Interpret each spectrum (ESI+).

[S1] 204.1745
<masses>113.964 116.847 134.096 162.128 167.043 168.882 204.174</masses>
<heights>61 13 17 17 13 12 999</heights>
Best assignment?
Ion formula probably C14H22N+. Observed at 591 s.

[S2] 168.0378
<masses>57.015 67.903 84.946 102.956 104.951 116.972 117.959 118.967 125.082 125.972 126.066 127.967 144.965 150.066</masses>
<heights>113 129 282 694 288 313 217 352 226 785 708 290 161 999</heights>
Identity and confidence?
No confident match or formula. Observed at 572 s.

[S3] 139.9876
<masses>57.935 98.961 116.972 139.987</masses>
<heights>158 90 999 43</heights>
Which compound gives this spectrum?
Reads as inorganic or metal-containing ion. Observed at 598 s.

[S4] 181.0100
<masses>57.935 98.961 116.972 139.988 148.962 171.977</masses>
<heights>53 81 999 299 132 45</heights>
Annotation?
Reads as inorganic or metal-containing ion. Observed at 597 s.

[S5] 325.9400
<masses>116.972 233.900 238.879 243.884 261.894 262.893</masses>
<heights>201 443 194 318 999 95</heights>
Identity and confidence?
Reads as inorganic or metal-containing ion. Observed at 579 s.

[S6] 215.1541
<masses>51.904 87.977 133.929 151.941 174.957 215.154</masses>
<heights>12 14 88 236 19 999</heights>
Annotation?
Reads as inorganic or metal-containing ion. Observed at 574 s.

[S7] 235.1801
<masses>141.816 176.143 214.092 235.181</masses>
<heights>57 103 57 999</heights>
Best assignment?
Likely formula C14H22N2O ([M+H]+, ion C14H23N2O+). Observed at 567 s.

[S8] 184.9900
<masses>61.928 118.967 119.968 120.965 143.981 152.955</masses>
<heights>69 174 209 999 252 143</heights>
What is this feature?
Reads as inorganic or metal-containing ion. Observed at 584 s.

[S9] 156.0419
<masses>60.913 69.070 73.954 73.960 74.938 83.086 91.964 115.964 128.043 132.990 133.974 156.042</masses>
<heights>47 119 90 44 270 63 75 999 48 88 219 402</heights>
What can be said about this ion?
Reads as inorganic or metal-containing ion. Observed at 584 s.

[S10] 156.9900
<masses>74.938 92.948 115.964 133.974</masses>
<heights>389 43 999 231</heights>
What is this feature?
Reads as inorganic or metal-containing ion. Observed at 583 s.

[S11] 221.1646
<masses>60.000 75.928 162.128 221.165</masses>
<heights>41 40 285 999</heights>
<ann>"" "" "C11H16N+" "C13H21N2O+ precursor"</ann>
Which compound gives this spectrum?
Likely formula C13H20N2O ([M+H]+, ion C13H21N2O+). Observed at 579 s.

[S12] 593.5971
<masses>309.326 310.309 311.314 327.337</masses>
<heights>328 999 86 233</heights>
<ann>"C20H41N2+" "C20H40NO+" "" "C20H43N2O+"</ann>
What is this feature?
Likely CCCCCCCCCCCCCCCCCC(=O)NCCNC(=O)CCCCCCCCCCCCCCCCC or a close isomer (C38H76N2O2, [M+H]+). Likely class: Fatty Acyls. Observed at 588 s.
Possible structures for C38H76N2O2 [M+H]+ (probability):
CCCCCCCCCCCCCCCCCC(=O)NCCNC(=O)CCCCCCCCCCCCCCCCC: 75%
something else: 25%

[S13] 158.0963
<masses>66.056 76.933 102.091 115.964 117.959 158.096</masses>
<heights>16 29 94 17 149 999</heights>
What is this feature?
Reads as inorganic or metal-containing ion. A better scan would help confirm this. Observed at 583 s.

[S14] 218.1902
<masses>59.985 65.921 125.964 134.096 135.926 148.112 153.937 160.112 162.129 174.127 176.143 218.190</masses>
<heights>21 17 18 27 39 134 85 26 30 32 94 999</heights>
<ann>"" "" "" "C9H12N+" "" "C10H14N+" "" "C11H14N+" "" "C12H16N+" "C12H18N+" "C15H24N+ precursor"</ann>
Best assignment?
Ion formula probably C15H24N+. Observed at 564 s.
Possible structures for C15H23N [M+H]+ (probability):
3,5,5,8,8-pentamethyl-6,7-dihydronaphthalen-2-amine, Cc1cc2c(cc1N)C(C)(C)CCC2(C)C: 21%
Myrmicarin 217, CCCc1c(CC)c2n3c1CCC3CCC2: 15%
something else: 64%

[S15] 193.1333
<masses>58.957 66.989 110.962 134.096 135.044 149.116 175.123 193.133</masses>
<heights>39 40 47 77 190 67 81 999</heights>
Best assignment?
The ion is C11H17N2O+. Observed at 566 s.

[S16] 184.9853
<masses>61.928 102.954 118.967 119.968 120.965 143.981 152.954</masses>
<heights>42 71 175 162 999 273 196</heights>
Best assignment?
Reads as inorganic or metal-containing ion. Observed at 563 s.

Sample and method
Sample origin: Rattus norvegicus
Instrument: Q Exactive
Study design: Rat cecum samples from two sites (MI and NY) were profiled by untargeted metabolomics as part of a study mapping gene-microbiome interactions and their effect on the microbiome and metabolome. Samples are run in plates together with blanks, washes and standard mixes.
Setting: site MI
Extract: 50% MeOH
Method: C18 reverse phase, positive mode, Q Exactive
Material: cecum
Dataset: CMI - SEED - Cecum Metabolomics
